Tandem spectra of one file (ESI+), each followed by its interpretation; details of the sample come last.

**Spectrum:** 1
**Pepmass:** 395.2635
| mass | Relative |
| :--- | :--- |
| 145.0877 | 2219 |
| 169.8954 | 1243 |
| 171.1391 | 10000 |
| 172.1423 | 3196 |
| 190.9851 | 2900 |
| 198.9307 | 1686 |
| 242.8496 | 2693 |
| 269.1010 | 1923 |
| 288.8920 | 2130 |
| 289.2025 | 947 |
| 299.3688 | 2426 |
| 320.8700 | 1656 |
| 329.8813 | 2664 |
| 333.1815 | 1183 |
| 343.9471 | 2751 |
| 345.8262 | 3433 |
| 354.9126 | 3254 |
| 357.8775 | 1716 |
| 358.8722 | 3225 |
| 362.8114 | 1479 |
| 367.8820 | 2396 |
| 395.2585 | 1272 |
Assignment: Best ion formula, uncertain: C20H35N4O4+. This scan alone may not settle the call. Some main peaks are unassigned, so the spectrum may be mixed. RT = 4.5 min

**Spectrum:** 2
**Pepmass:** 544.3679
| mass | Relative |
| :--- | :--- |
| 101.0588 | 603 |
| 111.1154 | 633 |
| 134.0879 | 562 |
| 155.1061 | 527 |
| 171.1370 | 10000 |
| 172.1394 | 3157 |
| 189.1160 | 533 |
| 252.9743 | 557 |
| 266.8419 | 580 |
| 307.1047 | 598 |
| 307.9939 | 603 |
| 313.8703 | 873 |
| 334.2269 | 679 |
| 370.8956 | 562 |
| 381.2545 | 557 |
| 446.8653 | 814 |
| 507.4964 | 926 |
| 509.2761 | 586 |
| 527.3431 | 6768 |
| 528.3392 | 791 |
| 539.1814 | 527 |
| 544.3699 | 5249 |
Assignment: Precursor loses NH3 to 527.3431. By mass alone: 111.1154 C8H15+. No formula scored well. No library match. RT = 4.6 min

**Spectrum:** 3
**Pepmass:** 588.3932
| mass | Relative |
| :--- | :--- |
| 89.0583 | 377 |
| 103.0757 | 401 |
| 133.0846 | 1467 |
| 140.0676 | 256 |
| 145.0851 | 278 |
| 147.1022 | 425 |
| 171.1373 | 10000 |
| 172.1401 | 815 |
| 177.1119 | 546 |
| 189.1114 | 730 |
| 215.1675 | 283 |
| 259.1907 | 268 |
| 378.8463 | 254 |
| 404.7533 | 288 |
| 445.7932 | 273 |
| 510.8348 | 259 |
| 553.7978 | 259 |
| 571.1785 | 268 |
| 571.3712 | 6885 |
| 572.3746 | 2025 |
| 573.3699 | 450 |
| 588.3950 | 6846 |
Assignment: Tentatively CCCCCCCC(=O)OCCOCCOCCOCCOCC(O)COCCOCCOCCOCCO or a related isomer (C27H54O12, [M+NH4]+). (p = 0.50). RT = 4.7 min.
Ranked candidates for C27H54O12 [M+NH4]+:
CCCCCCCC(=O)OCCOCCOCCOCCOCC(O)COCCOCCOCCOCCO (0.14)
CCCCCCCC(=O)OCCOCCOCCOCCOCCOCCOCCOCCOCC(O)CO (0.04)
CCCCC(CC)C(=O)OCCOCCOCCOCCOCC(O)COCCOCCOCCOCCO (in silico) (0.03)
CCCCCCCC(=O)OCCOCC(O)COCCOCCOCCOCCOCCOCCOCCO (in silico) (0.03)
not listed (0.76)
Fragment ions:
103.0757 = C5H11O2+
133.0846 = C6H13O3+
147.1022 = C7H15O3+
171.1373 = C10H19O2+
177.1119 = C8H17O4+
189.1114 = C9H17O4+
571.3712 = C27H55O12+ (NH3 lost)
588.3950 = C27H58NO12+ (precursor)

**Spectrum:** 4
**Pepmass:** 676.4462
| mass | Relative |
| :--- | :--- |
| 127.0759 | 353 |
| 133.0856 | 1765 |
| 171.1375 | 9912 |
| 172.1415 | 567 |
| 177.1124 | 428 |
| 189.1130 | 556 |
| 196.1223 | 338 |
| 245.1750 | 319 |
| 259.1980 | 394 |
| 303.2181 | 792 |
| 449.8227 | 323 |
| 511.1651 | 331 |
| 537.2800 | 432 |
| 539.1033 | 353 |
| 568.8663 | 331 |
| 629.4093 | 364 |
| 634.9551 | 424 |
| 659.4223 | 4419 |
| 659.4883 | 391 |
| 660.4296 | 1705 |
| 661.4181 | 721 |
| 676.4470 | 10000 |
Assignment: Precursor loses NH3 to 659.4223. Ranked ion formulas (unconfirmed): C35H66NO9S+ (score 0.19, explains 70%). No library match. RT = 4.8 min

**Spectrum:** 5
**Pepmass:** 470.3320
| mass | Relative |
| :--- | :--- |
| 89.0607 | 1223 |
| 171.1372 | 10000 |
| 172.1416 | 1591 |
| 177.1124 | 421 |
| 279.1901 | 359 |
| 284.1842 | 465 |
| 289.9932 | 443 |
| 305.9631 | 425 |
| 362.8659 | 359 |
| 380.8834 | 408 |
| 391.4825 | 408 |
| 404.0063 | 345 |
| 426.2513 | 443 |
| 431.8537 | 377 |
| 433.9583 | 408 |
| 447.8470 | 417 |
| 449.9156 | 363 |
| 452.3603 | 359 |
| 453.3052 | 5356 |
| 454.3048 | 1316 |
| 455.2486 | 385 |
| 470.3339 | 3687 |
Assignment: Best ion formula, uncertain: C22H48NO9+. This ion alone may not settle the call. (p = 0.71). RT = 4.9 min.
Fragment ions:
89.0607 = C4H9O2+
171.1372 = C10H19O2+
177.1124 = C8H17O4+
453.3052 = C22H45O9+ (NH3 lost)
454.3048 = C21H44NO9+ (CH4 lost)
470.3339 = C22H48NO9+ (precursor)

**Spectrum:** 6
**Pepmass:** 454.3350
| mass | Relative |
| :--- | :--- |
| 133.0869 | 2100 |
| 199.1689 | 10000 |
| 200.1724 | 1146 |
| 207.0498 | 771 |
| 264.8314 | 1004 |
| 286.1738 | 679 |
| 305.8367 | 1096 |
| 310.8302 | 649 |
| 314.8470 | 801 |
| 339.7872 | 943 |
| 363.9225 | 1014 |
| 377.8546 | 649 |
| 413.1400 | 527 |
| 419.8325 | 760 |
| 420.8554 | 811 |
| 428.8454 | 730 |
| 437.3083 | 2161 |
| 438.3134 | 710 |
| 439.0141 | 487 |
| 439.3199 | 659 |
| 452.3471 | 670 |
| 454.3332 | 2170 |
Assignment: Tentatively CCCCCCCCCC(=O)OCCOCCOCCOCCOCCOCCO (C22H44O8, [M+NH4]+). Likely class: Fatty Acyls. This scan alone may not settle the call. (p = 0.64). RT = 5.6 min.
Ranked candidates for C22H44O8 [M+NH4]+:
CCCCCCCCCC(=O)OCCOCCOCCOCCOCCOCCO (0.64)
not listed (0.36)
Fragment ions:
133.0869 = C6H13O3+
199.1689 = C12H23O2+
207.0498 = C7H11O7+
437.3083 = C22H45O8+ (NH3 lost)
454.3332 = C22H48NO8+ (precursor)

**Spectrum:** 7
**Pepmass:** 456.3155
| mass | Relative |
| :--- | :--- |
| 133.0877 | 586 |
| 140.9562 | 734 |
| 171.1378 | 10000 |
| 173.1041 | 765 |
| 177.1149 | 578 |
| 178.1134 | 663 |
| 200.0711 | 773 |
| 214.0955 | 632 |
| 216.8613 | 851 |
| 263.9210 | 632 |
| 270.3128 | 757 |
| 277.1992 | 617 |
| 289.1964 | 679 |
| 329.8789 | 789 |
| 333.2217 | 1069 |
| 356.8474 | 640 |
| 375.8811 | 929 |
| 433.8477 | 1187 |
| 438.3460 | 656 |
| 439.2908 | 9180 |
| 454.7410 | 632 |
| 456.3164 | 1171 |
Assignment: Best ion formula, uncertain: C21H46NO9+. This ion alone may not settle the call. (p = 0.79). RT = 4.6 min.
Fragment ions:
133.0877 = C6H13O3+
171.1378 = C10H19O2+
270.3128 = C18H40N+
277.1992 = C14H29O5+
439.2908 = C21H43O9+ (NH3 lost)
456.3164 = C21H46NO9+ (precursor)

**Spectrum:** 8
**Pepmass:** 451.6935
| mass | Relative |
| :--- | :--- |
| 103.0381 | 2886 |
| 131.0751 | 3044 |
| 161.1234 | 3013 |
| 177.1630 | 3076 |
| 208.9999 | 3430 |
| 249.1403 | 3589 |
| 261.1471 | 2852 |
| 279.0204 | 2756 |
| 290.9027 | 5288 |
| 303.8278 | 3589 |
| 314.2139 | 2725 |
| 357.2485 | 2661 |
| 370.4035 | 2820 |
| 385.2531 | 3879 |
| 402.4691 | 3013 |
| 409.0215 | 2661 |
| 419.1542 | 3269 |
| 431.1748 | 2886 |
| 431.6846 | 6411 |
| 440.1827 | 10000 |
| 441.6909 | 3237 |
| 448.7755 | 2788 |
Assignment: Precursor loses HF to 431.6846. By mass alone: 103.0381 C4H7O3+. No formula scored well. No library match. RT = 4.4 min

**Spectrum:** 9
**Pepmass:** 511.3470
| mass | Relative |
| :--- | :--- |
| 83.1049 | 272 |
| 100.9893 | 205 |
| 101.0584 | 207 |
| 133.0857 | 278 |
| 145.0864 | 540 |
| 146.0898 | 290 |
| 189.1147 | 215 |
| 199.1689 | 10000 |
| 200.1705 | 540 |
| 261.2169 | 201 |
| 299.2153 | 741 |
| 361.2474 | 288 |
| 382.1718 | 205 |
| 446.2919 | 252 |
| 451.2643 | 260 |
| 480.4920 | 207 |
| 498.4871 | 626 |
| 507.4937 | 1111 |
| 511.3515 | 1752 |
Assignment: Best ion formula, uncertain: C25H51O10+. This ion alone may not settle the call. (p = 0.54). RT = 5.3 min.
Fragment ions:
145.0864 = C7H13O3+
199.1689 = C12H23O2+
511.3515 = C25H51O10+ (precursor)

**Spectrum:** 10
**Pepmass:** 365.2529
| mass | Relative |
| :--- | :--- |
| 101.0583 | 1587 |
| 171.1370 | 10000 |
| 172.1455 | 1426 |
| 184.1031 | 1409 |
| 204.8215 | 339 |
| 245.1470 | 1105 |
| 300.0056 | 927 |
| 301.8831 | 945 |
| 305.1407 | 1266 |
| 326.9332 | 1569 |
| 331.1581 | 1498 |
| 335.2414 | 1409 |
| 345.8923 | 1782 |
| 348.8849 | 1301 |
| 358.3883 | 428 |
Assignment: Precursor loses CH2O to 335.2414. Ranked ion formulas (unconfirmed): C18H37O7+ (score 0.12, explains 37%). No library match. RT = 4.9 min

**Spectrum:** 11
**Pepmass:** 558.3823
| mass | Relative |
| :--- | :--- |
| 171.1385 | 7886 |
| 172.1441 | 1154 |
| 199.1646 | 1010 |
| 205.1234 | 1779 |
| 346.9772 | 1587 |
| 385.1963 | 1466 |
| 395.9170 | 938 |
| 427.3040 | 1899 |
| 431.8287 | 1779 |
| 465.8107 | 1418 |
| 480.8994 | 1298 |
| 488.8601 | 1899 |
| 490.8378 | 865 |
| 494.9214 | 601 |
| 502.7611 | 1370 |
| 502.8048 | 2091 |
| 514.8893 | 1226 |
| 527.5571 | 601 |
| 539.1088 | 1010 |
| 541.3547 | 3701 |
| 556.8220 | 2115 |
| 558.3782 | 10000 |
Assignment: Precursor loses NH3 to 541.3547. Ranked ion formulas (unconfirmed): C33H52NO6+ (score 0.17, explains 33%). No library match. RT = 5.0 min

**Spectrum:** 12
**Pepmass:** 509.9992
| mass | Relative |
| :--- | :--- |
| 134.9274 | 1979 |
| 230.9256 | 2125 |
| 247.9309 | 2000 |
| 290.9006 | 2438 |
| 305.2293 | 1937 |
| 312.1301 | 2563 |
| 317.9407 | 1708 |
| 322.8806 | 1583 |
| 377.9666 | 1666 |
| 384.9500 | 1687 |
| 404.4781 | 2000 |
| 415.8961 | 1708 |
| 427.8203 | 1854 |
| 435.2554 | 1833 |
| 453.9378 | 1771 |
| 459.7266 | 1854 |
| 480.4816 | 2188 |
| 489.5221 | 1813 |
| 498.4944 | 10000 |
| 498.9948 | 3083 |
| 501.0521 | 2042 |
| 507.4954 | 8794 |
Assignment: Precursor loses C4H8 to 453.9378. No formula scored well. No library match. RT = 5.5 min

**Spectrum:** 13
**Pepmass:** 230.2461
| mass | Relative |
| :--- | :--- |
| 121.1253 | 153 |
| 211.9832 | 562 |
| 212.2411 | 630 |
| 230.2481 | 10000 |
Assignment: Best ion formula, uncertain: C14H32NO+. This scan alone may not settle the call. RT = 5.0 min

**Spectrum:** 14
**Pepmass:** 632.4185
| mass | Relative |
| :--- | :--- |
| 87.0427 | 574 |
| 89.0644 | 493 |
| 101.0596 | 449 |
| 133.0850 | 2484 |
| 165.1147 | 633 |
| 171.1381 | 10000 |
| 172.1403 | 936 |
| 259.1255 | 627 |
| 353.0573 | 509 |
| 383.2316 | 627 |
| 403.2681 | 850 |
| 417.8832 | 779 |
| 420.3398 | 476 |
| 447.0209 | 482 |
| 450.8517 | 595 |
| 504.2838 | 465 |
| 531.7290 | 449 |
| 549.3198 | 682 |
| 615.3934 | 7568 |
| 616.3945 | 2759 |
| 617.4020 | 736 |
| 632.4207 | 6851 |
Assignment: Precursor loses NH3 to 615.3934. By mass alone: 87.0427 C4H7O2+. No formula scored well. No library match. RT = 4.8 min

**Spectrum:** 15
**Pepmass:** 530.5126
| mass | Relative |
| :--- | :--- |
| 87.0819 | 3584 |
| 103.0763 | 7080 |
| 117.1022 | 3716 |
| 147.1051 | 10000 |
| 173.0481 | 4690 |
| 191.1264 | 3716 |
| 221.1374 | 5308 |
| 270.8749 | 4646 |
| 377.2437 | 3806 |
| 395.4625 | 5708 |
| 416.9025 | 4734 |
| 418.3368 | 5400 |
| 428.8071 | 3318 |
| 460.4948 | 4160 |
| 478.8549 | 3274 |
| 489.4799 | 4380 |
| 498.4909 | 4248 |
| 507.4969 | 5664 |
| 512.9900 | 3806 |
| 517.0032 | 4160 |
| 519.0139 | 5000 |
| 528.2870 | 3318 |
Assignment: Precursor loses CH4O to 498.4909. By mass alone: 117.1022 C5H13N2O+. Ranked ion formulas (unconfirmed): C32H68NO4+ (score 0.11, explains 37%). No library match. RT = 5.0 min

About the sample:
Species: Homo sapiens
Acquired on: maXis
Run details: clinical group: healthy; extract: ethanol-water 1:1; method: C18 reverse phase, ESI positive, maXis; material: facial skin swab
Data set: Shiseido skin samples
